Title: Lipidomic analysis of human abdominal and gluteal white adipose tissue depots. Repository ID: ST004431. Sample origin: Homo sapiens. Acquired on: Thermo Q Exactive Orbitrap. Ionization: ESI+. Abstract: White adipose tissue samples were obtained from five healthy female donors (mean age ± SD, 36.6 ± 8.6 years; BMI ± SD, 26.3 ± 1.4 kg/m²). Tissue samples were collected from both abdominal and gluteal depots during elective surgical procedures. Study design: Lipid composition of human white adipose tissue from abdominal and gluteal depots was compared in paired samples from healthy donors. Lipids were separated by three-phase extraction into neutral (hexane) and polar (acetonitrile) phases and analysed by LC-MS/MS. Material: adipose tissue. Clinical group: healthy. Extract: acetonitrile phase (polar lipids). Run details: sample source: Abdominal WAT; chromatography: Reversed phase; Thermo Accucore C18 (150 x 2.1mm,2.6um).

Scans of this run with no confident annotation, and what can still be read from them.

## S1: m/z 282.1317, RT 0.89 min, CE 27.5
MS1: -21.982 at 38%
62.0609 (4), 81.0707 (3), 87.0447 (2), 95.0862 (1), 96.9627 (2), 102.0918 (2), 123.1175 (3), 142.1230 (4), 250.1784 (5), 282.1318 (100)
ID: By mass alone: 142.1230 C8H16NO+, 123.1175 C9H15+, 102.0918 C5H12NO+, 95.0862 C7H11+, 87.0447 C4H7O2+, 81.0707 C6H9+.

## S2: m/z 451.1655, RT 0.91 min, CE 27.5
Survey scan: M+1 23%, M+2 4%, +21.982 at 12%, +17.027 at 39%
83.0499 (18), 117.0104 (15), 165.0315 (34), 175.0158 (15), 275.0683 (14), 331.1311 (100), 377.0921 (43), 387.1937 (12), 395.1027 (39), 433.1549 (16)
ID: Mass differences fit H2O to 433.1549, C4H8 to 395.1027. Formula candidates: C19H33O8P2+, score 0.87. Top candidate: [M+H]+ of C19H32O8P2. If C19H33O8P2+: fragment formulas: 433.1549 C19H31O7P2+, 395.1027 C15H25O8P2+, 377.0921 C15H23O7P2+, 175.0158 C6H8O4P+, 165.0315 C5H10O4P+, 83.0499 C5H7O+.

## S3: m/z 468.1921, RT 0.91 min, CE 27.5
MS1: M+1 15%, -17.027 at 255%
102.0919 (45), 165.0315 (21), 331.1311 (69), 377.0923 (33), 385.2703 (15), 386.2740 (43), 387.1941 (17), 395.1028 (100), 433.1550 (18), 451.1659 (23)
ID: Mass differences fit NH3 to 451.1659, H2O + NH3 to 433.1550. By mass alone: 102.0919 C5H12NO+.
